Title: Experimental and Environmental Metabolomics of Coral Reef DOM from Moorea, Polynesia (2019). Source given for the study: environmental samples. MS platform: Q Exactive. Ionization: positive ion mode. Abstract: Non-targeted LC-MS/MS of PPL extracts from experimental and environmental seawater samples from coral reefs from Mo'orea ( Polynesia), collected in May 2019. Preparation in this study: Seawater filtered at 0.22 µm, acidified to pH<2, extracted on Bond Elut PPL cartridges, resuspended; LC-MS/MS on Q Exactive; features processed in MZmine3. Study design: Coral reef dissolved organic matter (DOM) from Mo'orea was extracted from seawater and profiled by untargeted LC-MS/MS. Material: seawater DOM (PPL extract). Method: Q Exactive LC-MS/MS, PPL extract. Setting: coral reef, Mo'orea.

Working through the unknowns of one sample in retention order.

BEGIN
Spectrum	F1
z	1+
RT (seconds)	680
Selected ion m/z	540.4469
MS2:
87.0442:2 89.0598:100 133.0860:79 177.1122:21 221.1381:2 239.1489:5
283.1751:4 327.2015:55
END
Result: [M+NH4]+ of C28H58O8; a weak lead is CCCCCCCCCCCCCCOCCOCCOCCOCCOCCOCCOCCO or something close to it. Likely class: Organooxygen compounds.
Chance of each structure for C28H58O8 [M+NH4]+: 0.61 CCCCCCCCCCCCCCOCCOCCOCCOCCOCCOCCOCCO; 0.39 not listed
Fragment ions: 327.2015: C14H31O8+; 283.1751: C12H27O7+; 239.1489: C10H23O6+

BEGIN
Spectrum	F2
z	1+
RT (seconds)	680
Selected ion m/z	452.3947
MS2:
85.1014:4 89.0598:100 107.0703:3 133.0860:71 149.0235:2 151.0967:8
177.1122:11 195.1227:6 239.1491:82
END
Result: [M+NH4]+ of C24H50O6; probably CCCCCCCCCCCCCCOCCOCCOCCOCCOCCO or a near isomer. Likely class: Organooxygen compounds.
Chance of each structure for C24H50O6 [M+NH4]+: 0.75 CCCCCCCCCCCCCCOCCOCCOCCOCCOCCO; 0.25 not listed
Fragment ions: 239.1491: C10H23O6+; 195.1227: C8H19O5+; 151.0967: C6H15O4+; 85.1014: C6H13+

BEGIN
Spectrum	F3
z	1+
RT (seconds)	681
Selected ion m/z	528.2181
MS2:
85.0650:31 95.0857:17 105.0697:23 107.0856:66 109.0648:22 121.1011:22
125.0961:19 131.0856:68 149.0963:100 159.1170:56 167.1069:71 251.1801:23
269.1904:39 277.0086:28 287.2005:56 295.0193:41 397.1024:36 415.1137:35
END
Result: Fragments with one fitting formula: 167.1069 C10H15O2+, 159.1170 C12H15+, 149.0963 C10H13O+, 131.0856 C10H11+, 125.0961 C8H13O+, 121.1011 C9H13+, 109.0648 C7H9O+, 107.0856 C8H11+, 105.0697 C8H9+, 95.0857 C7H11+, 85.0650 C5H9O+. Formula: undetermined. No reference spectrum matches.

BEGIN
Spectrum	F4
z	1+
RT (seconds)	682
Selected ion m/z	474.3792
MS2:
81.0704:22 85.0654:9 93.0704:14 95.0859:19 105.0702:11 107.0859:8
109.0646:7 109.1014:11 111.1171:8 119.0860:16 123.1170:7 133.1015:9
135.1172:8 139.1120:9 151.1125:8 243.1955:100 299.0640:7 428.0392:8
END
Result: Best ion formula, uncertain: C26H52NO6+. This scan alone may not settle the call.
Fragment ions: 243.1955: C14H27O3+; 151.1125: C10H15O+; 139.1120: C9H15O+; 135.1172: C10H15+; 133.1015: C10H13+; 123.1170: C9H15+; 119.0860: C9H11+; 111.1171: C8H15+; 109.1014: C8H13+; 109.0646: C7H9O+; 107.0859: C8H11+; 105.0702: C8H9+; 95.0859: C7H11+; 93.0704: C7H9+; 85.0654: C5H9O+; 81.0704: C6H9+

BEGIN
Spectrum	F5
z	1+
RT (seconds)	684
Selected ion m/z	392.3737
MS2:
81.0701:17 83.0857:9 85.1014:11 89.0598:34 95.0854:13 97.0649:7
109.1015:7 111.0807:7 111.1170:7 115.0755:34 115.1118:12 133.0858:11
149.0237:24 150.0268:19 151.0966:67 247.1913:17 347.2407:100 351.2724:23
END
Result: Ion C22H50NO4+, likely [M+NH4]+ of C22H46O4; structure open.
Chance of each structure for C22H46O4 [M+NH4]+: 0.46 2-[2-(2-hexadecoxyethoxy)ethoxy]ethanol, CCCCCCCCCCCCCCCCOCCOCCOCCO; 0.54 not listed
Fragment ions: 151.0966: C6H15O4+; 115.1118: C7H15O+; 115.0755: C6H11O2+; 111.1170: C8H15+; 111.0807: C7H11O+; 109.1015: C8H13+; 97.0649: C6H9O+; 95.0854: C7H11+; 85.1014: C6H13+; 83.0857: C6H11+; 81.0701: C6H9+

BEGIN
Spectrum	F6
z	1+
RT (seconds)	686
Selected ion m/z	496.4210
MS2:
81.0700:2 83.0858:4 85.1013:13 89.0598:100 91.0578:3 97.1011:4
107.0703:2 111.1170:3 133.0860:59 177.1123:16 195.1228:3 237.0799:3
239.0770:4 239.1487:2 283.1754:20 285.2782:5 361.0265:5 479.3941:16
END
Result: Ion C26H58NO7+, likely [M+NH4]+ of C26H54O7; structure open.
Chance of each structure for C26H54O7 [M+NH4]+: 0.30 3,6,9,12,15,18-Hexaoxadotriacontan-1-ol, CCCCCCCCCCCCCCOCCOCCOCCOCCOCCOCCO; 0.07 CCCCCCCCCCCCC(C)OCCOCCOCCOCCOCCOCCO (in silico); 0.63 not listed
Fragment ions: 479.3941: C26H55O7+ (loss of NH3); 283.1754: C12H27O7+; 97.1011: C7H13+; 85.1013: C6H13+

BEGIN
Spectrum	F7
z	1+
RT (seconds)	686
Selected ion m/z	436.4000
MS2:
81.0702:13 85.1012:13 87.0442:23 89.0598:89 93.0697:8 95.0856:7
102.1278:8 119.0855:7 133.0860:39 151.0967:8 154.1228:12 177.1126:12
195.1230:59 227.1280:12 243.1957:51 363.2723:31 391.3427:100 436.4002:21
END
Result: [M+NH4]+ of C24H50O5; a weak lead is 2-[2-[2-(2-hexadecoxyethoxy)ethoxy]ethoxy]ethanol, CCCCCCCCCCCCCCCCOCCOCCOCCOCCO or something close to it.
Chance of each structure for C24H50O5 [M+NH4]+: 0.57 2-[2-[2-(2-hexadecoxyethoxy)ethoxy]ethoxy]ethanol, CCCCCCCCCCCCCCCCOCCOCCOCCOCCO; 0.43 not listed
Fragment ions: 436.4002: C24H54NO5+ (precursor); 391.3427: C22H47O5+ (loss of C2H7N); 195.1230: C8H19O5+; 154.1228: C9H16NO+; 151.0967: C6H15O4+; 119.0855: C9H11+; 95.0856: C7H11+; 93.0697: C7H9+; 87.0442: C4H7O2+; 85.1012: C6H13+; 81.0702: C6H9+

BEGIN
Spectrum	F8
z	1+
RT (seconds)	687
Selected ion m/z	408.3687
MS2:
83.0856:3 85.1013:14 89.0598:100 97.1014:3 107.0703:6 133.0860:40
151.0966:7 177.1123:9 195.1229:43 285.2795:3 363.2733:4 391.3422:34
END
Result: [M+NH4]+ of C22H46O5; a weak lead is 2-[2-[2-(2-tetradecoxyethoxy)ethoxy]ethoxy]ethanol, CCCCCCCCCCCCCCOCCOCCOCCOCCO or something close to it. Likely class: Organooxygen compounds.
Chance of each structure for C22H46O5 [M+NH4]+: 0.69 2-[2-[2-(2-tetradecoxyethoxy)ethoxy]ethoxy]ethanol, CCCCCCCCCCCCCCOCCOCCOCCOCCO; 0.31 not listed
Fragment ions: 391.3422: C22H47O5+ (loss of NH3); 195.1229: C8H19O5+; 151.0966: C6H15O4+; 107.0703: C4H11O3+; 85.1013: C6H13+
